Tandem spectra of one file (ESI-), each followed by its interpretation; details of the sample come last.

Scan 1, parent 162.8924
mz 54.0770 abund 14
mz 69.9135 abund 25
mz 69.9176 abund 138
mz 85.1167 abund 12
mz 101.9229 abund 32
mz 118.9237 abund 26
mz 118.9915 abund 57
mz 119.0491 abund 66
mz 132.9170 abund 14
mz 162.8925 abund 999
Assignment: Likely inorganic or metal-containing ion. This scan alone may not settle the call. Confidence 0.78. The spectrum may be mixed. Eluted at 1303 s. Collision energy 21.5.

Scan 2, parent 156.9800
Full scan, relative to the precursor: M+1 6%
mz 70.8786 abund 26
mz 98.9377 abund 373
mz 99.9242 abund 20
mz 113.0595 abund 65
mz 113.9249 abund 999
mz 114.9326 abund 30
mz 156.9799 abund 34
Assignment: Likely inorganic or metal-containing ion. Confidence 0.80. Eluted at 1304 s. Collision energy 21.5.

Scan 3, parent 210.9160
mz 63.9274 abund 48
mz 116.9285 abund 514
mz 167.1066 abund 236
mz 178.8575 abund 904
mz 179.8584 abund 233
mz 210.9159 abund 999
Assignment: Likely inorganic or metal-containing ion. Confidence 0.80. Eluted at 1299 s. Collision energy 21.5.

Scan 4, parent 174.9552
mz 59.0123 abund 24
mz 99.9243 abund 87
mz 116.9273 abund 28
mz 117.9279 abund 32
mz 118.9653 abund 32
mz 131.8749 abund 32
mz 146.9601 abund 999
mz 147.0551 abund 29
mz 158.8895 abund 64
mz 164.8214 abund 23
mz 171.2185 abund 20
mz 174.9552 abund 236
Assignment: Likely inorganic or metal-containing ion. This scan alone may not settle the call. Confidence 0.78. Eluted at 1301 s. Collision energy 21.5.

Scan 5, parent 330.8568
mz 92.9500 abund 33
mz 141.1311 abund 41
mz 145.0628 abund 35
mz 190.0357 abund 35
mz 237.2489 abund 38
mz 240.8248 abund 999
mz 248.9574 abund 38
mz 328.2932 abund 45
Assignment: Likely inorganic or metal-containing ion. This scan alone may not settle the call. Confidence 0.78. Eluted at 1304 s. Collision energy 21.5.

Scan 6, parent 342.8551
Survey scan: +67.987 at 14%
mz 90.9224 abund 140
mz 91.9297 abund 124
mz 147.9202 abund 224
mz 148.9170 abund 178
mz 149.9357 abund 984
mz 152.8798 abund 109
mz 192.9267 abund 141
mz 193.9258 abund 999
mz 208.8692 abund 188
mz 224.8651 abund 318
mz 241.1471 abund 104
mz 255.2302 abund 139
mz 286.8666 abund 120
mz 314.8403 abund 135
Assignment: Likely inorganic or metal-containing ion. Confidence 0.80. Eluted at 1305 s. Collision energy 21.5.

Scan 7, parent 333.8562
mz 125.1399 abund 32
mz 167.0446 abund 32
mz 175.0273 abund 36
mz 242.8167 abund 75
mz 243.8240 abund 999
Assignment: Likely inorganic or metal-containing ion. Confidence 0.65. Eluted at 1307 s. Collision energy 21.5.

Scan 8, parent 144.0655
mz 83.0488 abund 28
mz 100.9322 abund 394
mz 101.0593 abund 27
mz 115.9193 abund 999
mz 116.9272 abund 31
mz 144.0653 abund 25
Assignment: Likely inorganic or metal-containing ion. Confidence 0.80. Eluted at 1300 s. Collision energy 21.5.

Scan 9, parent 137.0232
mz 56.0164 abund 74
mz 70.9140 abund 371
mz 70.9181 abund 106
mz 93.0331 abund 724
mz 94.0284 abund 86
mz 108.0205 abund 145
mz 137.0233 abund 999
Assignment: Likely inorganic or metal-containing ion. This scan alone may not settle the call. Confidence 0.78. The spectrum may be mixed. Eluted at 1301 s. Collision energy 21.5.

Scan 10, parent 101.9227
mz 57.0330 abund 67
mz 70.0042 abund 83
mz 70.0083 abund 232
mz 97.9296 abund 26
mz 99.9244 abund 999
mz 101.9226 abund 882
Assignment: Likely inorganic or metal-containing ion. Confidence 0.80. The spectrum may be mixed. Eluted at 1302 s. Collision energy 21.5.

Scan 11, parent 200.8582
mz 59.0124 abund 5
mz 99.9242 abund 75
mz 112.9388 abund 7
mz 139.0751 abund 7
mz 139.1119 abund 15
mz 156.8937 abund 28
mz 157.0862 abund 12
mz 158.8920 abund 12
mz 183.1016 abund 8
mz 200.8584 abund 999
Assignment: Likely inorganic or metal-containing ion. Confidence 0.80. Eluted at 1306 s. Collision energy 21.5.

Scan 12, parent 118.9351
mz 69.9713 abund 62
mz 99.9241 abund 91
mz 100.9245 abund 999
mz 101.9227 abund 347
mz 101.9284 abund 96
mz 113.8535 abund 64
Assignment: Likely inorganic or metal-containing ion. Confidence 0.80. The spectrum may be mixed. Eluted at 1302 s. Collision energy 21.5.

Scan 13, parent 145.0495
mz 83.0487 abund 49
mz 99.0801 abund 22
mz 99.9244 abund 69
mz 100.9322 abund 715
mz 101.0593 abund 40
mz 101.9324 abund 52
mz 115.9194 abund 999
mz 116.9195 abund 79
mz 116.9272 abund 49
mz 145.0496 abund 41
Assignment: Likely inorganic or metal-containing ion. Confidence 0.80. The spectrum may be mixed. Eluted at 1303 s. Collision energy 21.5.

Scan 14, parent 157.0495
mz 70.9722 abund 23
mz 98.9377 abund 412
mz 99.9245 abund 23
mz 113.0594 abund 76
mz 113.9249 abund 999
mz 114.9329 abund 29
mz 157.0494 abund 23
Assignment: Likely inorganic or metal-containing ion. Confidence 0.80. The spectrum may be mixed. Eluted at 1303 s. Collision energy 21.5.

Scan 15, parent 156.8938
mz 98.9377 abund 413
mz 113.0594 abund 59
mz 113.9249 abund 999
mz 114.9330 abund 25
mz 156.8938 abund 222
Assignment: Likely inorganic or metal-containing ion. Confidence 0.80. The spectrum may be mixed. Eluted at 1302 s. Collision energy 21.5.

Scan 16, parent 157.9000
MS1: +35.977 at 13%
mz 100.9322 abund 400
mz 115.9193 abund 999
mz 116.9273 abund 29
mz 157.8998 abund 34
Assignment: Likely inorganic or metal-containing ion. Confidence 0.80. Eluted at 1305 s. Collision energy 21.5.

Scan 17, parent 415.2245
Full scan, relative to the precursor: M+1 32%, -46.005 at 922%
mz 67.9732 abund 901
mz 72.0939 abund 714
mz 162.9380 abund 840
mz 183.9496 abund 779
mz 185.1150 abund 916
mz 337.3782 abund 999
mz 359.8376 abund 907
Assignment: Tentative composition C23H31N2O5-. Another ion of the same compound would help confirm this. Some main peaks are unassigned, so the spectrum may be mixed. Eluted at 1307 s. Collision energy 21.5.

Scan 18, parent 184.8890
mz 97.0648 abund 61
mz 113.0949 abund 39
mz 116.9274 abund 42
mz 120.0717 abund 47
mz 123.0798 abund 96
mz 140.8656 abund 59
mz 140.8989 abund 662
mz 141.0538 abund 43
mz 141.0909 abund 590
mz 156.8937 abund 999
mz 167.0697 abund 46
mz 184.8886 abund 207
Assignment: Likely inorganic or metal-containing ion. This scan alone may not settle the call. Confidence 0.78. The spectrum may be mixed. Eluted at 1305 s. Collision energy 21.5.

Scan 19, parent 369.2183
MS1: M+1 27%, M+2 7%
mz 70.8976 abund 547
mz 148.9024 abund 100
mz 233.1661 abund 664 = C14H21N2O-
mz 295.1817 abund 999 = C19H23N2O- loss of C3H6O2
mz 358.3217 abund 90
Assignment: Composition C22H29N2O3-; not identified further. This scan alone may not settle the call. Confidence 0.92. Eluted at 1302 s. Collision energy 21.5.

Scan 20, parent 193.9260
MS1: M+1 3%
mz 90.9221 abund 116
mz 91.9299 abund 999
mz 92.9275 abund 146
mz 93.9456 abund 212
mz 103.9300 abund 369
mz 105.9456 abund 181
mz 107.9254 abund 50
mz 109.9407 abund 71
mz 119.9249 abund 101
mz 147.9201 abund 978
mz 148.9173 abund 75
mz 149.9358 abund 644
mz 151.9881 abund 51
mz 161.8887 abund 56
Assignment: Likely inorganic or metal-containing ion. Confidence 0.80. Eluted at 1301 s. Collision energy 21.5.

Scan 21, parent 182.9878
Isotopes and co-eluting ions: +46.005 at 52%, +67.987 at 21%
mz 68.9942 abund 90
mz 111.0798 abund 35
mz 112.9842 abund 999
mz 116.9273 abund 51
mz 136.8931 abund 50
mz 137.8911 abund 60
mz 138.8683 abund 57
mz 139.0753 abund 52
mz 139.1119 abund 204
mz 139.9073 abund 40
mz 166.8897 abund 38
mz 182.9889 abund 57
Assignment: Likely inorganic or metal-containing ion. Confidence 0.80. Eluted at 1304 s. Collision energy 21.5.

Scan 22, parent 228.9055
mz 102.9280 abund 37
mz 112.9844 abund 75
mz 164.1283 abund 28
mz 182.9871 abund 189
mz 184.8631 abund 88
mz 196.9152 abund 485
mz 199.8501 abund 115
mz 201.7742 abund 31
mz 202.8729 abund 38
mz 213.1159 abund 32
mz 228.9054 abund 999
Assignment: Likely inorganic or metal-containing ion. Confidence 0.80. Eluted at 1305 s. Collision energy 21.5.

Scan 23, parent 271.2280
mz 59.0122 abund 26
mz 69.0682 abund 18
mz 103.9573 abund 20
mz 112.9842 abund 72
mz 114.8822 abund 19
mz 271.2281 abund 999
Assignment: Tentative composition C16H31O3-. Eluted at 1303 s. Collision energy 21.5.

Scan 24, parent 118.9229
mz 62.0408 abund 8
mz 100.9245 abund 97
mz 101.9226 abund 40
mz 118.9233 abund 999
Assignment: Likely inorganic or metal-containing ion. This scan alone may not settle the call. Confidence 0.78. The spectrum may be mixed. Eluted at 1301 s. Collision energy 21.5.

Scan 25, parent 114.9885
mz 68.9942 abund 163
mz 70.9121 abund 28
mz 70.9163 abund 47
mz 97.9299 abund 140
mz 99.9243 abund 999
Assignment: Likely inorganic or metal-containing ion. This scan alone may not settle the call. Confidence 0.78. The spectrum may be mixed. Eluted at 1306 s. Collision energy 21.5.

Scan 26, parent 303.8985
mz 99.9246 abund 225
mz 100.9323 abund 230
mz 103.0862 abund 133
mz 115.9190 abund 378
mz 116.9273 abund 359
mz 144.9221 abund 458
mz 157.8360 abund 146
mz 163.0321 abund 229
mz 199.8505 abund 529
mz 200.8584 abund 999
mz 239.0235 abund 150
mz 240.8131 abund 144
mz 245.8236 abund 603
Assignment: Likely inorganic or metal-containing ion. Confidence 0.80. Eluted at 1304 s. Collision energy 21.5.

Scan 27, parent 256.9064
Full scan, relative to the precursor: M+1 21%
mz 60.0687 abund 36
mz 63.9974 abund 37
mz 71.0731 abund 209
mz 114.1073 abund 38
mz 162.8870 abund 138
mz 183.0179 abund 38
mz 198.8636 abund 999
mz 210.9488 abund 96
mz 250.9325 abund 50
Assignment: Likely inorganic or metal-containing ion. Confidence 0.80. Eluted at 1302 s. Collision energy 21.5.

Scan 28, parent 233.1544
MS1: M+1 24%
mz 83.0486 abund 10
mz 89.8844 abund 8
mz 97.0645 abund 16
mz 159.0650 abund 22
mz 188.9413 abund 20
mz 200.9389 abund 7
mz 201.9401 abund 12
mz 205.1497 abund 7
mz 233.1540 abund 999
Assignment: Likely inorganic or metal-containing ion. This scan alone may not settle the call. Confidence 0.78. Eluted at 1301 s. Collision energy 21.5.

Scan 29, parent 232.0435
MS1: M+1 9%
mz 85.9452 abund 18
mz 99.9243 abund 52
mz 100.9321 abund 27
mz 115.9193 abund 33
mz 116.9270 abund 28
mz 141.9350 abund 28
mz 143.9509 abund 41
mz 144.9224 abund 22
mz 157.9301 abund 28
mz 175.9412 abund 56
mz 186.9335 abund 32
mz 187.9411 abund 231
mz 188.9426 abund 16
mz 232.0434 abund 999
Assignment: Likely inorganic or metal-containing ion. Confidence 0.80. Eluted at 1300 s. Collision energy 21.5.

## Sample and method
Organism: Solanum lycopersicum
Instrument: Thermo Q Exactive Plus Orbitrap
Extract: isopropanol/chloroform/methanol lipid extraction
Method: C30 reversed phase, negative mode
Strain: Moneymaker
Material: roots
Treatment: control (no waterlogging)
Sample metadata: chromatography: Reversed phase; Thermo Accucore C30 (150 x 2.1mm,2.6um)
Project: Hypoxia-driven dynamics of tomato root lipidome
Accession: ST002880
